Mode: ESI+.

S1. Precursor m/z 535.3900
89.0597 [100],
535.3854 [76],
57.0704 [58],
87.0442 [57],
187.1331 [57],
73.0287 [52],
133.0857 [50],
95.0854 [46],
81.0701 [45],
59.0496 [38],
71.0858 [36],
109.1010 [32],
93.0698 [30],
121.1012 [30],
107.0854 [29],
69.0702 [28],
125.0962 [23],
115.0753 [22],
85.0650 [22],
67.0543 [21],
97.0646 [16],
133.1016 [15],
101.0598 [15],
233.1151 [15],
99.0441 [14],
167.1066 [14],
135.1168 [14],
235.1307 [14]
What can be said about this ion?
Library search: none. No formula scored well. Fragments with one fitting formula: 135.1168 C10H15+, 109.1010 C8H13+, 107.0854 C8H11+, 95.0854 C7H11+, 93.0698 C7H9+, 89.0597 C4H9O2+, 87.0442 C4H7O2+, 81.0701 C6H9+, 73.0287 C3H5O2+, 71.0858 C5H11+, 69.0702 C5H9+, 67.0543 C5H7+, 59.0496 C3H7O+, 57.0704 C4H9+. Commonly read as 89.0597 (polyethylene glycol unit), though other structures fit. Retention 305 s.

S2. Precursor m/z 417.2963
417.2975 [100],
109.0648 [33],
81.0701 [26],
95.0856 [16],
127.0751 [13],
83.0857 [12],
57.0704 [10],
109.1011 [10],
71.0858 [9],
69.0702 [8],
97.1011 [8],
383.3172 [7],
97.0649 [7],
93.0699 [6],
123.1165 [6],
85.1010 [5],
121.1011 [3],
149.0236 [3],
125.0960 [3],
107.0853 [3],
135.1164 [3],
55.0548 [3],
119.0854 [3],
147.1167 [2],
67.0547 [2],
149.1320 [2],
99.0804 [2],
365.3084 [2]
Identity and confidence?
C24H42NaO4+; most likely C24H42O4 as [M+Na]+. No structure assigned. Estimated probability 0.72. Retention 307 s.
Peaks:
- 55.0548 C4H7+
- 57.0704 C4H9+
- 67.0547 C5H7+
- 69.0702 C5H9+
- 71.0858 C5H11+
- 81.0701 C6H9+
- 83.0857 C6H11+
- 85.1010 C6H13+
- 93.0699 C7H9+
- 95.0856 C7H11+
- 97.0649 C6H9O+
- 97.1011 C7H13+
- 99.0804 C6H11O+
- 107.0853 C8H11+
- 109.0648 C7H9O+
- 109.1011 C8H13+
- 119.0854 C9H11+
- 123.1165 C9H15+
- 127.0751 C7H11O2+
- 135.1164 C10H15+
- 147.1167 C11H15+
- 149.1320 C11H17+
- 417.2975 precursor

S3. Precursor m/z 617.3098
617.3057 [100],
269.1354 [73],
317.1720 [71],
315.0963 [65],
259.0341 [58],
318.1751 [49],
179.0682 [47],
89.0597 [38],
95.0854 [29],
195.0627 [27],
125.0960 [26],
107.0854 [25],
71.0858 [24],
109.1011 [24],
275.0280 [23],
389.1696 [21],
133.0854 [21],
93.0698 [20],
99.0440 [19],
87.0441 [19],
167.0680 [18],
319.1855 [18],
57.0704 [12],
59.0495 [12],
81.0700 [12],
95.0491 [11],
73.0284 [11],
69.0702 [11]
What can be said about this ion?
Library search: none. No formula scored well. Fragments with one fitting formula: 109.1011 C8H13+, 107.0854 C8H11+, 95.0854 C7H11+, 93.0698 C7H9+, 89.0597 C4H9O2+, 87.0441 C4H7O2+, 81.0700 C6H9+, 73.0284 C3H5O2+, 71.0858 C5H11+, 69.0702 C5H9+, 59.0495 C3H7O+, 57.0704 C4H9+. Commonly read as 89.0597 (polyethylene glycol unit), though other structures fit. Retention 308 s.

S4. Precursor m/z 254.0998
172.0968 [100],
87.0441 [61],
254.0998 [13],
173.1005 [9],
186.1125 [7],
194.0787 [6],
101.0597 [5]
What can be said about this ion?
Tentatively 2-[acetyl(2-acetyloxyethyl)amino]ethyl acetate, CC(=O)OCCN(CCOC(C)=O)C(C)=O (C10H17NO5, [M+Na]+). Estimated probability 0.64. Retention 307 s.
Peaks:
- 87.0441 C4H7O2+
- 101.0597 C5H9O2+
- 172.0968 C8H14NO3+ loss of C2H3NaO2
- 186.1125 C9H16NO3+ loss of CHNaO2
- 194.0787 C8H13NNaO3+ loss of C2H4O2
- 254.0998 precursor
Possible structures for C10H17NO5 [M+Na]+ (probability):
- 2-[acetyl(2-acetyloxyethyl)amino]ethyl acetate, CC(=O)OCCN(CCOC(C)=O)C(C)=O (64%)
- something else (36%)

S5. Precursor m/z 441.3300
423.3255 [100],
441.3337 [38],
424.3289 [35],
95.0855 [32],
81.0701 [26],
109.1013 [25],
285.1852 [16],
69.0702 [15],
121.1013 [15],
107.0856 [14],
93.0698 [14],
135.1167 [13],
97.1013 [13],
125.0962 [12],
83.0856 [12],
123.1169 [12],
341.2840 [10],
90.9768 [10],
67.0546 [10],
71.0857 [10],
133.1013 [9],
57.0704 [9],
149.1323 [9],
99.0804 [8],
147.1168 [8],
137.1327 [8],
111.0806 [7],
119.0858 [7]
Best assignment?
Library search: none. No formula scored well. Fragments with one fitting formula: 149.1323 C11H17+, 147.1168 C11H15+, 137.1327 C10H17+, 135.1167 C10H15+, 123.1169 C9H15+, 119.0858 C9H11+, 109.1013 C8H13+, 107.0856 C8H11+, 97.1013 C7H13+, 95.0855 C7H11+, 93.0698 C7H9+, 83.0856 C6H11+, 81.0701 C6H9+, 71.0857 C5H11+, 69.0702 C5H9+, 67.0546 C5H7+, 57.0704 C4H9+. Retention 306 s.

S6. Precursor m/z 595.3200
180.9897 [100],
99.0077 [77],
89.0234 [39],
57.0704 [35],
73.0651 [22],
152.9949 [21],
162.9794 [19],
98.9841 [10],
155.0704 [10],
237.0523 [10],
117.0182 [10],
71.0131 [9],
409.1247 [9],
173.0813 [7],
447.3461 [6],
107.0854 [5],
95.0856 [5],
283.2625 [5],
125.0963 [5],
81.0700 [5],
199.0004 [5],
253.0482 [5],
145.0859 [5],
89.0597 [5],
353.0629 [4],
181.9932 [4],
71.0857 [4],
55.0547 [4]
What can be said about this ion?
Tentative composition C28H52O11P+. Estimated probability 0.65. Retention 307 s.
Peaks:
- 57.0704 C4H9+
- 71.0131 C3H3O2+
- 73.0651 C4H9O+
- 81.0700 C6H9+
- 89.0234 C3H5O3+
- 89.0597 C4H9O2+
- 95.0856 C7H11+
- 98.9841 H4O4P+
- 99.0077 C4H3O3+
- 107.0854 C8H11+
- 117.0182 C4H5O4+
- 145.0859 C7H13O3+
- 152.9949 C3H6O5P+
- 155.0704 C8H11O3+
- 162.9794 C4H4O5P+
- 173.0813 C8H13O4+
- 180.9897 C4H6O6P+
- 199.0004 C4H8O7P+
- 237.0523 C8H14O6P+
- 283.2625 C18H35O2+
- 353.0629 C12H18O10P+
- 409.1247 C16H26O10P+

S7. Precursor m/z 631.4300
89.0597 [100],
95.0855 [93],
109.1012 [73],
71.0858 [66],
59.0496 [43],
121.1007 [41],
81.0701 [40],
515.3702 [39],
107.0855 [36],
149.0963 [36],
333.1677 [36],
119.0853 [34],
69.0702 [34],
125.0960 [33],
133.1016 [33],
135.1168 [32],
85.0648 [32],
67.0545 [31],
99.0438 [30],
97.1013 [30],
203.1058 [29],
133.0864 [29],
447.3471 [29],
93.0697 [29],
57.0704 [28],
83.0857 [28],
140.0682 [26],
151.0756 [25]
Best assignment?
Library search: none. Ranked ion formulas (unconfirmed): C34H64O8P+ 0.15. Fragments with one fitting formula: 135.1168 C10H15+, 119.0853 C9H11+, 109.1012 C8H13+, 107.0855 C8H11+, 97.1013 C7H13+, 95.0855 C7H11+, 93.0697 C7H9+, 89.0597 C4H9O2+, 83.0857 C6H11+, 81.0701 C6H9+, 71.0858 C5H11+, 69.0702 C5H9+, 67.0545 C5H7+, 59.0496 C3H7O+, 57.0704 C4H9+. Commonly read as 89.0597 (polyethylene glycol unit), though other structures fit. Retention 307 s.

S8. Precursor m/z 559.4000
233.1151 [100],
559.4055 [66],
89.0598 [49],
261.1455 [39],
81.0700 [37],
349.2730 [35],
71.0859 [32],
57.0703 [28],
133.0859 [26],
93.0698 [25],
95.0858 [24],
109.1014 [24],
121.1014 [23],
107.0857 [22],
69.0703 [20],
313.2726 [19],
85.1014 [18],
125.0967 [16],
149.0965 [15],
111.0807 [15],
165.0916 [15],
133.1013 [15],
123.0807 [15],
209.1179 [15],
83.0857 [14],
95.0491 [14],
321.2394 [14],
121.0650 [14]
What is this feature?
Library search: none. No formula scored well. Fragments with one fitting formula: 149.0965 C10H13O+, 109.1014 C8H13+, 107.0857 C8H11+, 95.0858 C7H11+, 93.0698 C7H9+, 89.0598 C4H9O2+, 85.1014 C6H13+, 83.0857 C6H11+, 81.0700 C6H9+, 71.0859 C5H11+, 69.0703 C5H9+, 57.0703 C4H9+. Commonly read as 89.0598 (polyethylene glycol unit), though other structures fit. Retention 306 s.

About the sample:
Species: Homo sapiens
Mass spectrometer: Q Exactive
Study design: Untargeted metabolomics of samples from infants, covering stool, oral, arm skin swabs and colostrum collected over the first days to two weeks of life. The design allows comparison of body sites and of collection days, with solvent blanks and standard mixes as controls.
Sample: material: oral cavity swab; time: day 4; method: C18 reverse phase, positive ESI, Q Exactive; extract: ethanol-water (9:1)
Keywords: SEED, untargeted metabolomics, fecal
